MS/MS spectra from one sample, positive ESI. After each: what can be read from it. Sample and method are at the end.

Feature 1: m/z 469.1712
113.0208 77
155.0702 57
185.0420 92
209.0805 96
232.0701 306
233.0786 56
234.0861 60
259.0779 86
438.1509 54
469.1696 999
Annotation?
Tentatively COc1cc(C=CCO)cc(OC)c1OC(CO)COC1OC(CO)C(O)C(O)C1O or a related isomer (C20H30O11, [M+Na]+). Retention 114 s.
Annotated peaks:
113.0208 C3H6NaO3+
155.0702 C8H11O3+
185.0420 C6H10NaO5+
209.0805 C11H13O4+
232.0701 C11H13NaO4+•
233.0786 C11H14NaO4+
234.0861 C11H15NaO4+•
259.0779 C9H16NaO7+
438.1509 C19H27NaO10+•
469.1696 precursor
Candidates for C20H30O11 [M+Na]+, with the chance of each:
COc1cc(C=CCO)cc(OC)c1OC(CO)COC1OC(CO)C(O)C(O)C1O, p=58%
something else, p=42%

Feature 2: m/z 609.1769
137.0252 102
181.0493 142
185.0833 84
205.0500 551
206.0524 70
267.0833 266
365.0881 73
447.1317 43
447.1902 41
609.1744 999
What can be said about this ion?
C26H34NaO15+; most likely C26H34O15 as [M+Na]+. No structure assigned. Retention 118 s.
Annotated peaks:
181.0493 C9H9O4+
205.0500 C11H9O4+
267.0833 C11H16NaO6+
365.0881 C17H17O9+
609.1744 precursor
Candidates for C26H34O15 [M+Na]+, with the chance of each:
COc1cc(C(=O)OCC2OC(Oc3c(OC)cc(C(O)C(O)CO)cc3OC)C(O)C(O)C2O)cc(OC)c1O (in silico), p=12%
COc1cc(C(=O)OCC2OC(OC(CO)C(O)c3cc(OC)c(O)c(OC)c3)C(O)C(O)C2O)cc(OC)c1O, p=4%
something else, p=84%

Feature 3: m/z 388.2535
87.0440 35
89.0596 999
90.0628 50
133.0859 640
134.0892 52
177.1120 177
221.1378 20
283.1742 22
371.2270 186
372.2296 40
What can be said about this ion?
Likely Octaethylene glycol, OCCOCCOCCOCCOCCOCCOCCOCCO (C16H34O9, [M+NH4]+). Class: Organooxygen compounds. Retention 117 s.
Annotated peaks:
89.0596 C4H9O2+
133.0859 C6H13O3+
177.1120 C8H17O4+
371.2270 C16H35O9+ loss of NH3
Candidates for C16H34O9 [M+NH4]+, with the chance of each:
Octaethylene glycol, OCCOCCOCCOCCOCCOCCOCCOCCO, p=90%
something else, p=10%

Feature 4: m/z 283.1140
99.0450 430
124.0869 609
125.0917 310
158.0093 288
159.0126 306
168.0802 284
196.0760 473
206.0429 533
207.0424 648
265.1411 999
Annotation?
By mass alone: 99.0450 C5H7O2+. No confident formula. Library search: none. Retention 113 s.

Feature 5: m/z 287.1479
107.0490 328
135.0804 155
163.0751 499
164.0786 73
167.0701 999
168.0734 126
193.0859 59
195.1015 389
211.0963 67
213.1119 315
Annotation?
C14H23O6+; most likely C14H22O6 as [M+H]+. No structure assigned. Retention 115 s.
Annotated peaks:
107.0490 C7H7O+
135.0804 C9H11O+
167.0701 C9H11O3+
193.0859 C11H13O3+ loss of C3H10O3
195.1015 C11H15O3+ loss of C3H8O3
211.0963 C11H15O4+ loss of C3H8O2
213.1119 C11H17O4+ loss of C3H6O2
Candidates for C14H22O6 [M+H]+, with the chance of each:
COc1cc(CCCO)cc(OC)c1OC(CO)CO, p=14%
something else, p=86%

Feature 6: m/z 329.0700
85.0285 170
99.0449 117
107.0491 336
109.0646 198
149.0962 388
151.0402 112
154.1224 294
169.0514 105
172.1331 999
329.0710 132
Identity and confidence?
Best ion formula, uncertain: C13H14N4NaO3S+. Another ion of the same compound would help confirm this. Retention 112 s.

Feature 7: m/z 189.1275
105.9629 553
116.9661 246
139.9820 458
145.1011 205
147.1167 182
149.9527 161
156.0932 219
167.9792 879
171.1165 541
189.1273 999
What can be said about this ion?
Best ion formula, uncertain: C13H17O+. Much of the strong signal is not assigned to this ion. Retention 114 s.

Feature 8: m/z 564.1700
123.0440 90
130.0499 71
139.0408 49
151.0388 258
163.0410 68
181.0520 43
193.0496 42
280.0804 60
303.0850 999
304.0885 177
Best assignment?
Best ion formula, uncertain: C26H30NO13+. Retention 110 s.
Annotated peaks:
123.0440 C7H7O2+
130.0499 C5H8NO3+
151.0388 C8H7O3+
193.0496 C10H9O4+
280.0804 C13H14NO6+
303.0850 C16H15O6+

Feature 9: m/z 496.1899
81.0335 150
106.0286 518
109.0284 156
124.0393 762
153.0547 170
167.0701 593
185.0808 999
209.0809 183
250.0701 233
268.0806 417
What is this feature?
No confident formula. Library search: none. Retention 109 s.

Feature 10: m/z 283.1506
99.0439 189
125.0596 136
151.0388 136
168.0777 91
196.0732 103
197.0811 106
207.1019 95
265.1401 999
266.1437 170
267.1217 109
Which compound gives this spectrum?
Neutral losses: H2O to 265.1401. Formula candidates: C13H24NaO5+ (score 0.24, explains 69%); C10H23N2O7+ (score 0.09, explains 61%). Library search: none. Retention 116 s.

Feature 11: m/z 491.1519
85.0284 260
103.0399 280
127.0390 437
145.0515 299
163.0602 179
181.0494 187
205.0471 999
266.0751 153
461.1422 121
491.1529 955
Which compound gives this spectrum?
Neutral losses: CH2O to 461.1422. By mass alone: 85.0284 C4H5O2+. No confident formula. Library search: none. Retention 118 s.

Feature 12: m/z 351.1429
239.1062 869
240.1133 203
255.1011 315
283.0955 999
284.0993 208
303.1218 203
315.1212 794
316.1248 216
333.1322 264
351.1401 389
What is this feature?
Best ion formula, uncertain: C18H23O7+. This spectrum alone may not be enough to confirm it. Retention 111 s.
Annotated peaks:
239.1062 C16H15O2+
240.1133 C16H16O2+•
255.1011 C16H15O3+ loss of C2H8O4
283.0955 C17H15O4+ loss of CH8O3
303.1218 C17H19O5+ loss of CH4O2
315.1212 C18H19O5+ loss of 2 H2O
333.1322 C18H21O6+ loss of H2O
351.1401 precursor

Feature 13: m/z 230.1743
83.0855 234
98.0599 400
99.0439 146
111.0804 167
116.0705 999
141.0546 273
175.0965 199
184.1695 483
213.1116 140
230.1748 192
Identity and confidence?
C12H24NO3+; most likely C12H23NO3 as [M+H]+. No structure assigned. Retention 120 s.
Annotated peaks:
83.0855 C6H11+
98.0599 C5H8NO+
99.0439 C5H7O2+
111.0804 C7H11O+
116.0705 C5H10NO2+
184.1695 C11H22NO+ loss of CH2O2
230.1748 precursor

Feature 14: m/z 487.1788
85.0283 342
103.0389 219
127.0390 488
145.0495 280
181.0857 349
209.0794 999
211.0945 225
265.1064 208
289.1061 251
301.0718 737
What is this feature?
Best ion formula, uncertain: C22H31O12+. This scan alone may not settle the call. Retention 115 s.
Annotated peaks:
85.0283 C4H5O2+
103.0389 C4H7O3+
127.0390 C6H7O3+
145.0495 C6H9O4+
181.0857 C10H13O3+
209.0794 C11H13O4+
265.1064 C14H17O5+
289.1061 C16H17O5+

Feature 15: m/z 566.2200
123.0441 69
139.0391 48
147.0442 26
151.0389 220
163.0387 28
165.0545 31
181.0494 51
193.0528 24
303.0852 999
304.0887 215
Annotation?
Best ion formula, uncertain: C27H36NO12+. Retention 106 s.
Annotated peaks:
123.0441 C7H7O2+
139.0391 C7H7O3+
151.0389 C8H7O3+
181.0494 C9H9O4+
303.0852 C16H15O6+

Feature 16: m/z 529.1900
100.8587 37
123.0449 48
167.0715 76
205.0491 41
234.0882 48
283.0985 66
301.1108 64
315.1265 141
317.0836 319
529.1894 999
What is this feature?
C22H34NaO13+; most likely C22H34O13 as [M+Na]+. No structure assigned. This scan alone may not settle the call. Retention 107 s.
Annotated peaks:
123.0449 C7H7O2+
167.0715 C9H11O3+
205.0491 C11H9O4+
234.0882 C13H14O4+•
283.0985 C17H15O4+
301.1108 C10H21O10+
315.1265 C11H23O10+
317.0836 C11H18NaO9+
529.1894 precursor

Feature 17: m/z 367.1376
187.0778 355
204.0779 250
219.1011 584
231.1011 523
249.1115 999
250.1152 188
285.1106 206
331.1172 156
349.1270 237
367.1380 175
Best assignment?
C18H23O8+; most likely C18H22O8 as [M+H]+. No structure assigned. Retention 111 s.
Annotated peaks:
204.0779 C12H12O3+•
219.1011 C13H15O3+
231.1011 C14H15O3+
249.1115 C14H17O4+
285.1106 C17H17O4+ loss of CH6O4
331.1172 C18H19O6+ loss of 2 H2O
349.1270 C18H21O7+ loss of H2O
367.1380 precursor

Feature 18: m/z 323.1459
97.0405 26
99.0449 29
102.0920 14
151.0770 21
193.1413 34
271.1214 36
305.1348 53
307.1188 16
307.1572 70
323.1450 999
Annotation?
Neutral losses: H2O to 305.1348. By mass alone: 102.0920 C5H12NO+, 99.0449 C5H7O2+, 97.0405 C4H5N2O+. No confident formula. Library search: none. Retention 107 s.

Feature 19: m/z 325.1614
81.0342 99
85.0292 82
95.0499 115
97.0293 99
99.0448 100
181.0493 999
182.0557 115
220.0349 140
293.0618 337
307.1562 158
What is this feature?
By mass alone: 99.0448 C5H7O2+, 97.0293 C5H5O2+, 95.0499 C6H7O+, 85.0292 C4H5O2+, 81.0342 C5H5O+. No confident formula. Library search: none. Retention 119 s.

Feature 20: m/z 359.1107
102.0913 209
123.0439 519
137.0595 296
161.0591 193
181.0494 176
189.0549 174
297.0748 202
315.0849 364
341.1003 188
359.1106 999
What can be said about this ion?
Best ion formula, uncertain: C17H20NaO7+. Retention 112 s.
Annotated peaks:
123.0439 C7H7O2+
137.0595 C8H9O2+
161.0591 C10H9O2+
181.0494 C9H9O4+
189.0549 C11H9O3+
341.1003 C17H18NaO6+ loss of H2O
359.1106 precursor

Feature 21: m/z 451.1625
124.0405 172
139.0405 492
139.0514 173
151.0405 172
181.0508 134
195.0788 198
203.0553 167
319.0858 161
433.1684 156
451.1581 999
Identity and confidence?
Best ion formula, uncertain: C22H27O10+. This scan alone may not settle the call. Retention 109 s.

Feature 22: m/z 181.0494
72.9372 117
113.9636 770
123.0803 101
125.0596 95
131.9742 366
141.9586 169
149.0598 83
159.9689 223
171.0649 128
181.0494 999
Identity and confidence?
The ion is C9H9O4+. Much of the strong signal is not assigned to this ion. Retention 116 s.

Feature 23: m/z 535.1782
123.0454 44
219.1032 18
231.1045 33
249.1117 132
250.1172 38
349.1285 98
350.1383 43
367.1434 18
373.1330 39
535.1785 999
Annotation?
Best ion formula, uncertain: C24H32NaO12+. Another ion of the same compound would help confirm this. Retention 110 s.
Annotated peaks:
219.1032 C13H15O3+
249.1117 C14H17O4+
349.1285 C18H21O7+
350.1383 C18H22O7+•
373.1330 C13H25O12+
535.1785 precursor

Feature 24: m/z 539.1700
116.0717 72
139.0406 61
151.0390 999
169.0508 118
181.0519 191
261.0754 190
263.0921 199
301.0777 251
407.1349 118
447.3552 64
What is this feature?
By mass alone: 116.0717 C5H10NO2+. No confident formula. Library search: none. Retention 112 s.

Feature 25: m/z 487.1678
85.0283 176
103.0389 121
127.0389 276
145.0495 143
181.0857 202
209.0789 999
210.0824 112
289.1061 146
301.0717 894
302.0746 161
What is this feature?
By mass alone: 103.0389 C4H7O3+, 85.0283 C4H5O2+. No confident formula. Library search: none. Retention 113 s.

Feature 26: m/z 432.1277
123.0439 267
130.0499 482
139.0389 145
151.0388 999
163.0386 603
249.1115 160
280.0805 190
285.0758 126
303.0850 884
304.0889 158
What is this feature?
Neutral losses: C5H7NO3 to 303.0850. By mass alone: 130.0499 C5H8NO3+. No confident formula. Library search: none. Retention 112 s.

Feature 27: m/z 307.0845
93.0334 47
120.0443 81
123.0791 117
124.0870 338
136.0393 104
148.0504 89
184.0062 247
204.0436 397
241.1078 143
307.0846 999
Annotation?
Likely Cc1cc(C)nc(NS(=O)(=O)c2ccc(NC=O)cc2)n1 (C13H14N4O3S, [M+H]+). Class: Benzene and substituted derivatives. Retention 111 s.
Annotated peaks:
93.0334 C6H5O+
120.0443 C7H6NO+
123.0791 C6H9N3+•
124.0870 C6H10N3+
136.0393 C7H6NO2+
148.0504 C7H6N3O+
184.0062 C7H6NO3S+
204.0436 C6H10N3O3S+
241.1078 C13H13N4O+ loss of H2O2S
307.0846 precursor
Candidates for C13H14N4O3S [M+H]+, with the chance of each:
Cc1cc(C)nc(NS(=O)(=O)c2ccc(NC=O)cc2)n1, p=73%
something else, p=27%

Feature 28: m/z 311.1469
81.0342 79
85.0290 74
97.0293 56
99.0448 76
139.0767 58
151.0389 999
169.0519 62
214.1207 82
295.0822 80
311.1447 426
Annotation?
C14H24NaO6+; most likely C14H24O6 as [M+Na]+. No structure assigned. Retention 113 s.
Annotated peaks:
81.0342 C5H5O+
85.0290 C4H5O2+
97.0293 C5H5O2+
99.0448 C5H7O2+
151.0389 C8H7O3+
311.1447 precursor

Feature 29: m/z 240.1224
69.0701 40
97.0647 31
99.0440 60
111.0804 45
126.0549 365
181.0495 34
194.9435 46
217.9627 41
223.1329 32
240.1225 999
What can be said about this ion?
C12H18NO4+; most likely C12H17NO4 as [M+H]+. No structure assigned. Retention 116 s.
Annotated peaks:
69.0701 C5H9+
97.0647 C6H9O+
99.0440 C5H7O2+
111.0804 C7H11O+
126.0549 C6H8NO2+
181.0495 C9H9O4+ loss of C3H9N
240.1225 precursor

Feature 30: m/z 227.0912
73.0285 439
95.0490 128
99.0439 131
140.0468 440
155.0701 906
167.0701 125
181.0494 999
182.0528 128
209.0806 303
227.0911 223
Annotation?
Tentatively COc1cc(C(=O)CCO)cc(OC)c1O or a related isomer (C11H14O5, [M+H]+). Class: Organooxygen compounds. Retention 109 s.
Annotated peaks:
73.0285 C3H5O2+
95.0490 C6H7O+
99.0439 C5H7O2+
140.0468 C7H8O3+•
155.0701 C8H11O3+ loss of C3H4O2
167.0701 C9H11O3+ loss of C2H4O2
181.0494 C9H9O4+ loss of C2H6O
209.0806 C11H13O4+ loss of H2O
227.0911 precursor
Candidates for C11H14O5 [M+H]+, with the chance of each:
COc1cc(C(=O)CCO)cc(OC)c1O, p=27%
COc1cc(C(=O)CCO)cc(CO)c1O, p=3%
something else, p=70%

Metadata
Sample origin: Homo sapiens
MS platform: Q Exactive
Preparation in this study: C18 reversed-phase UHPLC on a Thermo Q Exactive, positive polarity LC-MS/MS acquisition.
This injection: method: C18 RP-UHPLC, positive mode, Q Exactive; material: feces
Data set: ONR HumanStudy
Keywords: Sleep
Accession: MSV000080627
